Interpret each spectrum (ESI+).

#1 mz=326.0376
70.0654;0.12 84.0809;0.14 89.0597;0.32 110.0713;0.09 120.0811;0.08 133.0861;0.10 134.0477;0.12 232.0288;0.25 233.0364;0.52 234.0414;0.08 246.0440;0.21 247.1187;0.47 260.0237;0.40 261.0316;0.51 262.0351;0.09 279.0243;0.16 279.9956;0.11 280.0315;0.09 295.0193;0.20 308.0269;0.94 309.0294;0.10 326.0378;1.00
[M+H]+ of C11H11N5O3S2, probably Urothion, CSc1c(C(O)CO)sc2nc3nc(N)[nH]c(=O)c3nc12. Confidence 0.74. It comes off at 1.5 min.
Structure candidates for C11H11N5O3S2 [M+H]+, most likely first: Urothion, CSc1c(C(O)CO)sc2nc3nc(N)[nH]c(=O)c3nc12, p=74%; something else, p=26%
Peak formulas, by exact mass: 70.0654 = C4H8N+; 110.0713 = C5H8N3+; 120.0811 = C8H10N+; 134.0477 = C7H6N2O+•; 232.0288 = C9H6N5OS+ loss of C2H6O2S; 233.0364 = C9H7N5OS+•; 246.0440 = C10H8N5OS+ loss of CH4O2S; 260.0237 = C10H6N5O2S+ loss of CH6OS; 261.0316 = C10H7N5O2S+•; 279.0243 = C10H9N5OS2+•; 279.9956 = C9H6N5O2S2+ loss of C2H6O; 280.0315 = C10H10N5OS2+ loss of CH2O2; 295.0193 = C10H9N5O2S2+•; 308.0269 = C11H10N5O2S2+ loss of H2O; 326.0378 = precursor

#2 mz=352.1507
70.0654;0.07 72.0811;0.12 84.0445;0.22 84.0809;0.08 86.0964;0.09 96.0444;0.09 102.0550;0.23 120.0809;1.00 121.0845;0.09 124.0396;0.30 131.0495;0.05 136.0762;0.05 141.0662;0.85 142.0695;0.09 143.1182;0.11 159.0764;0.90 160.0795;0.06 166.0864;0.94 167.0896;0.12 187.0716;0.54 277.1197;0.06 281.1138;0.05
Tentatively Gly-Glu-Phe, NCC(=O)NC(CCC(=O)O)C(=O)NC(Cc1ccccc1)C(=O)O or a related isomer (C16H21N3O6, [M+H]+). Class: Carboxylic acids and derivatives. Confidence 0.68. It comes off at 1.6 min.
Structure candidates for C16H21N3O6 [M+H]+, most likely first: Gly-Glu-Phe, NCC(=O)NC(CCC(=O)O)C(=O)NC(Cc1ccccc1)C(=O)O, p=68%; Glu-Gly-Phe, NC(CCC(=O)O)C(=O)NCC(=O)NC(Cc1ccccc1)C(=O)O, p=4%; something else, p=28%
Peak formulas, by exact mass: 70.0654 = C4H8N+; 72.0811 = C4H10N+; 84.0445 = C4H6NO+; 84.0809 = C5H10N+; 86.0964 = C5H12N+; 96.0444 = C5H6NO+; 102.0550 = C4H8NO2+; 120.0809 = C8H10N+; 124.0396 = C6H6NO2+; 131.0495 = C9H7O+; 136.0762 = C8H10NO+; 141.0662 = C6H9N2O2+; 143.1182 = C7H15N2O+; 159.0764 = C6H11N2O3+; 166.0864 = C9H12NO2+; 187.0716 = C7H11N2O4+; 277.1197 = C14H17N2O4+ loss of C2H5NO2; 281.1138 = C13H17N2O5+ loss of C3H5NO

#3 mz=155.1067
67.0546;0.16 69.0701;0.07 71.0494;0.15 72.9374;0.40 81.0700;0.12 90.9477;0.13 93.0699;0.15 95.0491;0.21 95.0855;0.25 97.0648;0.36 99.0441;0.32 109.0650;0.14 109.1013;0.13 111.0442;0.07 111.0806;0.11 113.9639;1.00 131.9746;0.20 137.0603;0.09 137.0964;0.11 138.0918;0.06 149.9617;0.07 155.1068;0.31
C9H15O2+; most likely C9H14O2 as [M+H]+. No structure assigned. Confidence 0.97. It comes off at 1.7 min.
Peak formulas, by exact mass: 67.0546 = C5H7+ loss of C4H8O2; 69.0701 = C5H9+ loss of C4H6O2; 71.0494 = C4H7O+ loss of C5H8O; 81.0700 = C6H9+ loss of C3H6O2; 93.0699 = C7H9+ loss of C2H6O2; 95.0491 = C6H7O+ loss of C3H8O; 95.0855 = C7H11+ loss of C2H4O2; 97.0648 = C6H9O+ loss of C3H6O; 99.0441 = C5H7O2+ loss of C4H8; 109.0650 = C7H9O+ loss of C2H6O; 109.1013 = C8H13+ loss of CH2O2; 111.0442 = C6H7O2+ loss of C3H8; 111.0806 = C7H11O+ loss of C2H4O; 137.0964 = C9H13O+ loss of H2O; 155.1068 = precursor

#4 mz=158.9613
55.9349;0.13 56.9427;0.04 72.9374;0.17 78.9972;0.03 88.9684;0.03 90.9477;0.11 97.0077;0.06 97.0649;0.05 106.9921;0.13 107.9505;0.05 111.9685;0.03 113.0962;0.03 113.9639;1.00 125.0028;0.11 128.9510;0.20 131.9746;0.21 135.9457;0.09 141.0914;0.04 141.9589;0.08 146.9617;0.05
Reads as inorganic or metal-containing ion. Confidence 0.80. It comes off at 1.7 min.

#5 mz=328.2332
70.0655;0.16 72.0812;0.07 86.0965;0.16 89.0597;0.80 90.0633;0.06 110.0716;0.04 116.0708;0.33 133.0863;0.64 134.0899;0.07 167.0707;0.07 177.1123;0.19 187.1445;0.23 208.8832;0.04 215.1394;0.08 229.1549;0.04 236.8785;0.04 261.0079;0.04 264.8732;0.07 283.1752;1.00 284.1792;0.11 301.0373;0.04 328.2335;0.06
Best ion formula, uncertain: C14H34NO7+. Confidence 0.70. It comes off at 1.8 min.
Peak formulas, by exact mass: 89.0597 = C4H9O2+; 133.0863 = C6H13O3+; 167.0707 = C9H11O3+; 177.1123 = C8H17O4+; 283.1752 = C12H27O7+ loss of C2H7N; 328.2335 = precursor

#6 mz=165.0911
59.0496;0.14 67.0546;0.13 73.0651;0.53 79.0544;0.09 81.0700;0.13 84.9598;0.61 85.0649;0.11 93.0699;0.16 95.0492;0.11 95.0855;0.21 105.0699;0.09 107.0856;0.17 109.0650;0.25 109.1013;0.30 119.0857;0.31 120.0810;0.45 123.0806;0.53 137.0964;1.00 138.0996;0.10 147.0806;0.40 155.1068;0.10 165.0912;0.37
Neutral losses: H2O to 147.0806, CO to 137.0964, C2H2O to 123.0806, CH2O2 to 119.0857. Low-mass fragments fit 137.0964 C9H13O+, 123.0806 C8H11O+, 120.0810 C8H10N+, 119.0857 C9H11+, 109.1013 C8H13+, 109.0650 C7H9O+, 107.0856 C8H11+, 105.0699 C8H9+, 95.0855 C7H11+, 95.0492 C6H7O+, 93.0699 C7H9+, 85.0649 C5H9O+, 81.0700 C6H9+, 79.0544 C6H7+, 73.0651 C4H9O+, 67.0546 C5H7+, 59.0496 C3H7O+. Commonly read as 120.0810 (phenylalanine immonium), though other structures fit. No formula scored well. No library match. It comes off at 1.7 min.

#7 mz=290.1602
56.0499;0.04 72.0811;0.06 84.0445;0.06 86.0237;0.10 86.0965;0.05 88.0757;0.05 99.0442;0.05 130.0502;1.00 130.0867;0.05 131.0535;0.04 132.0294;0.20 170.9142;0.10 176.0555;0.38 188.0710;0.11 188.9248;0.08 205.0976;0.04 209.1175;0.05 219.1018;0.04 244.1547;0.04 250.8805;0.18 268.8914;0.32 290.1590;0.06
Best ion formula, uncertain: C13H24NO6+. Confidence 0.56. It comes off at 1.7 min.
Peak formulas, by exact mass: 72.0811 = C4H10N+; 84.0445 = C4H6NO+; 86.0237 = C3H4NO2+; 86.0965 = C5H12N+; 88.0757 = C4H10NO+; 99.0442 = C5H7O2+; 130.0502 = C5H8NO3+; 130.0867 = C6H12NO2+; 132.0294 = C4H6NO4+; 176.0555 = C6H10NO5+; 188.0710 = C11H10NO2+; 209.1175 = C12H17O3+ loss of CH7NO3; 219.1018 = C13H15O3+ loss of H9NO3; 290.1590 = precursor

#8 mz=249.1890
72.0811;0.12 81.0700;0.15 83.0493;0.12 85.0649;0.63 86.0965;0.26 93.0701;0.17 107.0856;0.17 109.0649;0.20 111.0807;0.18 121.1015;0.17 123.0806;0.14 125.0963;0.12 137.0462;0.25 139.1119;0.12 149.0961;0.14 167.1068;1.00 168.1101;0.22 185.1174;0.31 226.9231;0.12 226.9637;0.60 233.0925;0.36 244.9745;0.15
Best ion formula, uncertain: C12H26NO4+. What was isolated is the M+1 isotope of that ion. Confidence 0.61. It comes off at 1.5 min.

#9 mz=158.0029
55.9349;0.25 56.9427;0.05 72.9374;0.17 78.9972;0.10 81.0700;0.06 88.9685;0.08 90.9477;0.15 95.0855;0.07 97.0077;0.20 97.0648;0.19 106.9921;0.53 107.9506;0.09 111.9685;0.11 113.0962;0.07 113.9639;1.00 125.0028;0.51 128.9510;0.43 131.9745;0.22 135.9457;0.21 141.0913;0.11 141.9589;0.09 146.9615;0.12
Reads as iron adduct ion (FeC5H10O2+). Confidence 0.97. It comes off at 1.7 min.

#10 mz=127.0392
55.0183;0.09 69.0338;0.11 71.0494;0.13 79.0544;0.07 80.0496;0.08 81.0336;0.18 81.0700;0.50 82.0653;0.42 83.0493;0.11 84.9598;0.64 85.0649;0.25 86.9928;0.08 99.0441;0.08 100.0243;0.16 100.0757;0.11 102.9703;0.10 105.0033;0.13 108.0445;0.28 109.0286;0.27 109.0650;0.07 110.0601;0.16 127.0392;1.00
Best ion formula, uncertain: C6H7O3+. This scan alone may not settle the call. Much of the strong signal is not assigned to this ion. It comes off at 1.6 min.

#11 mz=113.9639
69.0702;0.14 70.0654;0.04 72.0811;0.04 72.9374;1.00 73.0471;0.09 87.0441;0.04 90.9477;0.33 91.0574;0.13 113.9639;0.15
Reads as iron adduct ion (FeC2H4NO+). Confidence 0.97. It comes off at 1.6 min.

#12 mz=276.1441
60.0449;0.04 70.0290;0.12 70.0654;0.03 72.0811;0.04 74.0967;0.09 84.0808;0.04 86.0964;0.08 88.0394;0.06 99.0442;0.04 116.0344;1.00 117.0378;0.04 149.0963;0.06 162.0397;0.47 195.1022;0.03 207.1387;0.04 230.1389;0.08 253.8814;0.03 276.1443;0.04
Best ion formula, uncertain: C12H22NO6+. Confidence 0.69. It comes off at 1.7 min.
Peak formulas, by exact mass: 60.0449 = C2H6NO+; 70.0290 = C3H4NO+; 74.0967 = C4H12N+; 86.0964 = C5H12N+; 88.0394 = C3H6NO2+; 116.0344 = C4H6NO3+; 149.0963 = C10H13O+; 162.0397 = C5H8NO5+; 230.1389 = C11H20NO4+ loss of CH2O2; 276.1443 = precursor

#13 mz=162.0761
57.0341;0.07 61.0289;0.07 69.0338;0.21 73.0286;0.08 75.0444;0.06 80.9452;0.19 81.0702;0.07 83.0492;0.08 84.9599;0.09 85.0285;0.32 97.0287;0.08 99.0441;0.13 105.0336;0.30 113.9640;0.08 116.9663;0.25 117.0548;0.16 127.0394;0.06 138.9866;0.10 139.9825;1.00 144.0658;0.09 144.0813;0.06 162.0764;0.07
Best ion formula, uncertain: C6H12NO4+. Much of the strong signal is not assigned to this ion. It comes off at 1.6 min.

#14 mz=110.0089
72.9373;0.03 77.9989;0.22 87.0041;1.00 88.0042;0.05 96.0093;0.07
Reads as magnesium adduct ion (MgC3H4NO2+). Confidence 0.94. It comes off at 1.6 min.

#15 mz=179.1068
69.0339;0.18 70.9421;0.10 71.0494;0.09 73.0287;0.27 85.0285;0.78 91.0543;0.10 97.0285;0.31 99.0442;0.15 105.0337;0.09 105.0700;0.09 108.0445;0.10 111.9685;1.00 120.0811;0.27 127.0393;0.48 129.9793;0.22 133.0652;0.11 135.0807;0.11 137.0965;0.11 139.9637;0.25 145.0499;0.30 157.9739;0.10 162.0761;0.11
Neutral losses: C2H2O to 137.0965, C2H6O to 133.0652. Low-mass fragments fit 137.0965 C9H13O+, 135.0807 C9H11O+, 120.0811 C8H10N+, 108.0445 C6H6NO+, 105.0700 C8H9+, 99.0442 C5H7O2+, 97.0285 C5H5O2+, 91.0543 C7H7+, 85.0285 C4H5O2+, 73.0287 C3H5O2+, 71.0494 C4H7O+, 69.0339 C4H5O+. Commonly read as 120.0811 (phenylalanine immonium), though other structures fit. No formula scored well. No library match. It comes off at 1.8 min.

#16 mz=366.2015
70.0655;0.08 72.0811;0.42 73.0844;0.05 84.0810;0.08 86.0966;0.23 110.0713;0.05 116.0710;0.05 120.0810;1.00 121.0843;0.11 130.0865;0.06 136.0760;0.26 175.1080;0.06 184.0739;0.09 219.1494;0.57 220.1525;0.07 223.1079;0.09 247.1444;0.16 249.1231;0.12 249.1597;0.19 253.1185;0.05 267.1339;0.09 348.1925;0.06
C18H28N3O5+; most likely C18H27N3O5 as [M+H]+. No structure assigned. Class: Polypeptides. Confidence 0.97. It comes off at 1.7 min.
Structure candidates for C18H27N3O5 [M+H]+, most likely first: Val-Phe-Thr, CC(C)C(N)C(=O)NC(Cc1ccccc1)C(=O)NC(C(=O)O)C(C)O, p=30%; Phe-Val-Thr, CC(C)C(NC(=O)C(N)Cc1ccccc1)C(=O)NC(C(=O)O)C(C)O, p=3%; something else, p=67%
Peak formulas, by exact mass: 70.0655 = C4H8N+; 72.0811 = C4H10N+; 84.0810 = C5H10N+; 86.0966 = C5H12N+; 110.0713 = C5H8N3+; 116.0710 = C5H10NO2+; 120.0810 = C8H10N+; 130.0865 = C6H12NO2+; 136.0760 = C8H10NO+; 175.1080 = C7H15N2O3+; 219.1494 = C13H19N2O+; 223.1079 = C11H15N2O3+; 247.1444 = C14H19N2O2+; 249.1231 = C13H17N2O3+; 249.1597 = C14H21N2O2+; 253.1185 = C12H17N2O4+; 267.1339 = C13H19N2O4+ loss of C5H9NO; 348.1925 = C18H26N3O4+ loss of H2O

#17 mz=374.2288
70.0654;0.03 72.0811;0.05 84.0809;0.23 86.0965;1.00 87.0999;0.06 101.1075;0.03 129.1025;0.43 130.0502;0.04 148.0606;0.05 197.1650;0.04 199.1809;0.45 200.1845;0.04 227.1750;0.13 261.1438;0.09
Tentatively Ile-Ile-Glu, CCC(C)C(N)C(=O)NC(C(=O)NC(CCC(=O)O)C(=O)O)C(C)CC or a related isomer (C17H31N3O6, [M+H]+). Confidence 0.51. It comes off at 1.5 min.
Structure candidates for C17H31N3O6 [M+H]+, most likely first: Ile-Ile-Glu, CCC(C)C(N)C(=O)NC(C(=O)NC(CCC(=O)O)C(=O)O)C(C)CC, p=16%; Leu-Leu-Glu, CC(C)CC(N)C(=O)NC(CC(C)C)C(=O)NC(CCC(=O)O)C(=O)O, p=10%; Ile-Leu-Glu, CCC(C)C(N)C(=O)NC(CC(C)C)C(=O)NC(CCC(=O)O)C(=O)O, p=7%; Leu-Ile-Glu, CCC(C)C(NC(=O)C(N)CC(C)C)C(=O)NC(CCC(=O)O)C(=O)O, p=5%; something else, p=62%
Peak formulas, by exact mass: 72.0811 = C4H10N+; 84.0809 = C5H10N+; 86.0965 = C5H12N+; 129.1025 = C6H13N2O+; 148.0606 = C5H10NO4+; 197.1650 = C11H21N2O+; 199.1809 = C11H23N2O+; 227.1750 = C12H23N2O2+

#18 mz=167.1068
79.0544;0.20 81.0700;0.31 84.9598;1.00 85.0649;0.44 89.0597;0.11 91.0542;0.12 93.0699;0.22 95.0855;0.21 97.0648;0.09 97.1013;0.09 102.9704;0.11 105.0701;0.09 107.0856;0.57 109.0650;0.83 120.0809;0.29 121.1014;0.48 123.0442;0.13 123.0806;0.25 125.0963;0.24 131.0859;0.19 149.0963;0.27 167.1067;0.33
Neutral losses: H2O to 149.0963, C2H2O to 125.0963, CH2O2 to 121.1014, C2H4O2 to 107.0856. Low-mass fragments fit 149.0963 C10H13O+, 125.0963 C8H13O+, 123.0806 C8H11O+, 123.0442 C7H7O2+, 121.1014 C9H13+, 120.0809 C8H10N+, 109.0650 C7H9O+, 107.0856 C8H11+, 105.0701 C8H9+, 97.1013 C7H13+, 97.0648 C6H9O+, 95.0855 C7H11+, 93.0699 C7H9+, 91.0542 C7H7+, 89.0597 C4H9O2+, 85.0649 C5H9O+, 81.0700 C6H9+, 79.0544 C6H7+. Commonly read as 120.0809 (phenylalanine immonium), though other structures fit. No formula scored well. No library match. It comes off at 1.6 min.

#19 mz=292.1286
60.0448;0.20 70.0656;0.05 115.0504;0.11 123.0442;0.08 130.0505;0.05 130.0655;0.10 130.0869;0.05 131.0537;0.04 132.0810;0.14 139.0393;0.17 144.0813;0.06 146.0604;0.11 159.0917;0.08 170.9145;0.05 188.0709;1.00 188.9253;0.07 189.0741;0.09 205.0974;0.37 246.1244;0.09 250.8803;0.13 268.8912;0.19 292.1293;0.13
Likely NC(CO)C(=O)NC(Cc1c[nH]c2ccccc12)C(=O)O or a close isomer (C14H17N3O4, [M+H]+). Class: Carboxylic acids and derivatives. Confidence 0.72. It comes off at 1.8 min.
Structure candidates for C14H17N3O4 [M+H]+, most likely first: NC(CO)C(=O)NC(Cc1c[nH]c2ccccc12)C(=O)O, p=72%; something else, p=28%
Peak formulas, by exact mass: 60.0448 = C2H6NO+; 70.0656 = C4H8N+; 115.0504 = C4H7N2O2+; 123.0442 = C7H7O2+; 130.0505 = C5H8NO3+; 130.0655 = C9H8N+; 130.0869 = C6H12NO2+; 132.0810 = C9H10N+; 139.0393 = C7H7O3+; 144.0813 = C10H10N+; 146.0604 = C9H8NO+; 159.0917 = C10H11N2+; 188.0709 = C11H10NO2+; 205.0974 = C11H13N2O2+ loss of C3H5NO2; 246.1244 = C13H16N3O2+ loss of CH2O2; 292.1293 = precursor

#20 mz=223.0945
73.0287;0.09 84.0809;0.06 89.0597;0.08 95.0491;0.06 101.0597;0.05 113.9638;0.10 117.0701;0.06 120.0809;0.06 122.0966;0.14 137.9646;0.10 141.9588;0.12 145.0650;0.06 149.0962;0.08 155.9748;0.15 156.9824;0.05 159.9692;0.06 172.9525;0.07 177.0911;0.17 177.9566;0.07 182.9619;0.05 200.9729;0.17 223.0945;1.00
Low-mass fragments fit 120.0809 C8H10N+, 101.0597 C5H9O2+, 95.0491 C6H7O+, 89.0597 C4H9O2+, 84.0809 C5H10N+, 73.0287 C3H5O2+. Commonly read as 120.0809 (phenylalanine immonium), 89.0597 (polyethylene glycol unit), 84.0809 (lysine or pipecolate immonium), though other structures fit. No formula scored well. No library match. It comes off at 1.5 min.

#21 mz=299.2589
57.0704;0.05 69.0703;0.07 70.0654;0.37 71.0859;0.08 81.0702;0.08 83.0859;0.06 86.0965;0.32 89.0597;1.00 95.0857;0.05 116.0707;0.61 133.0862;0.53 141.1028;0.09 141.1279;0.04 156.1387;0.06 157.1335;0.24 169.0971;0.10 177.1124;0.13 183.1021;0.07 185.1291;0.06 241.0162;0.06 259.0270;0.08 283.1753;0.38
Low-mass fragments fit 133.0862 C6H13O3+, 95.0857 C7H11+, 89.0597 C4H9O2+, 86.0965 C5H12N+, 83.0859 C6H11+, 81.0702 C6H9+, 71.0859 C5H11+, 70.0654 C4H8N+, 69.0703 C5H9+, 57.0704 C4H9+. Commonly read as 133.0862 (polyethylene glycol unit), 89.0597 (polyethylene glycol unit), 86.0965 (leucine or isoleucine immonium), though other structures fit. No formula scored well. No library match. It comes off at 1.8 min.

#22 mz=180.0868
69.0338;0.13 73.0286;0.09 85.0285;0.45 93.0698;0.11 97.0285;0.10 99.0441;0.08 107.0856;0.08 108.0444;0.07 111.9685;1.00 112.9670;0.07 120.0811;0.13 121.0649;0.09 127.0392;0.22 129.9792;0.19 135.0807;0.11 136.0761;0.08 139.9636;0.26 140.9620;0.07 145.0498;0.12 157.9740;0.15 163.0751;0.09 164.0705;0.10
C6H14NO5+; most likely C6H10O5 as [M+NH4]+. No structure assigned. Much of the strong signal is not assigned to this ion. It comes off at 1.8 min.

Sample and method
Species: Homo sapiens
Mass spectrometer: Q Exactive
Study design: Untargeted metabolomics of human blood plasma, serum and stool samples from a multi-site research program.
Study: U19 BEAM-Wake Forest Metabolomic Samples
